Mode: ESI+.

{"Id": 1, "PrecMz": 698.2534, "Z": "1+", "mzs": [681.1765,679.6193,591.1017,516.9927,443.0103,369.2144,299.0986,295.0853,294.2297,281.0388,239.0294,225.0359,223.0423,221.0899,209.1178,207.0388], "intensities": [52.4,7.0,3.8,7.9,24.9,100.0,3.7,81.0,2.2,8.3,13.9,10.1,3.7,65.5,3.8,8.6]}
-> Likely siloxane background ion. A better scan would help confirm this. Estimated probability 0.93. It comes off at 1391 s.

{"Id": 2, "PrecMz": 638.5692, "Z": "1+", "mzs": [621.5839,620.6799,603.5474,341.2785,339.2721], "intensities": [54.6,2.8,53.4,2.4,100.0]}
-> The ion is C39H76NO5+. A better scan would help confirm this. Much of the strong signal is not assigned to this ion. It comes off at 1402 s.

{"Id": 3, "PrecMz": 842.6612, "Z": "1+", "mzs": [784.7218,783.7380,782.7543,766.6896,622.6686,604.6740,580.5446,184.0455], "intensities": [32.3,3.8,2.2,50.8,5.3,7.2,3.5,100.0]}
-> Ion formula probably C48H93NO8P+. It comes off at 1415 s.

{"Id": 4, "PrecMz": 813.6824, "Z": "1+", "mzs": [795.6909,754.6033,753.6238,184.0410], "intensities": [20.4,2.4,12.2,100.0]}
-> Ion formula probably C47H94N2O6P+. A better scan would help confirm this. It comes off at 1419 s.

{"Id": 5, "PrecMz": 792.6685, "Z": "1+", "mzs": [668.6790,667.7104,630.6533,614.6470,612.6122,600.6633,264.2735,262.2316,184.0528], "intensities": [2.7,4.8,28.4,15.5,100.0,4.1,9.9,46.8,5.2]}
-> Ion formula probably C48H90NO7+. It comes off at 1421 s.

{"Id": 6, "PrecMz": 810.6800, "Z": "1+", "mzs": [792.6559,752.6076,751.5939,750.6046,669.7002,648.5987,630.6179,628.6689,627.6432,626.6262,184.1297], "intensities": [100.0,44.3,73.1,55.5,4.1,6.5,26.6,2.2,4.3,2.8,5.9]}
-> Ion formula probably C48H92NO8+. A better scan would help confirm this. It comes off at 1421 s.

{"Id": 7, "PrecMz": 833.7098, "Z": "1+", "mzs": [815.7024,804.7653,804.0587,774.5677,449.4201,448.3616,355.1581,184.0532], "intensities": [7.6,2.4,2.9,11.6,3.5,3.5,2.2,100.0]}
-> Ion formula probably C47H98N2O7P+. This ion alone may not settle the call. It comes off at 1424 s.

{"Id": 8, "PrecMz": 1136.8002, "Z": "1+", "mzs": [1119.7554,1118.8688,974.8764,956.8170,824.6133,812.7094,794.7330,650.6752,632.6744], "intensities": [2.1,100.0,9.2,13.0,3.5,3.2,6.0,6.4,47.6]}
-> Ion formula probably C60H114NO18+. A better scan would help confirm this. Much of the strong signal is not assigned to this ion. It comes off at 1426 s.

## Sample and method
Organism or sample type: Homo sapiens
MS platform: LTQ Velos ETD
Study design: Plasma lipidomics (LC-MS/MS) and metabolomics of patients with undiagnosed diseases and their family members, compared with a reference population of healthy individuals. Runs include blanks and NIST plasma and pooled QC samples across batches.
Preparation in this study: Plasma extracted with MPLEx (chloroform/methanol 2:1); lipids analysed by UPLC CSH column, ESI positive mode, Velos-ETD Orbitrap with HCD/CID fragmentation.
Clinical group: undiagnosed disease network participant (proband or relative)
Method: LC-MS/MS lipidomics, positive mode
Material: blood plasma
Study: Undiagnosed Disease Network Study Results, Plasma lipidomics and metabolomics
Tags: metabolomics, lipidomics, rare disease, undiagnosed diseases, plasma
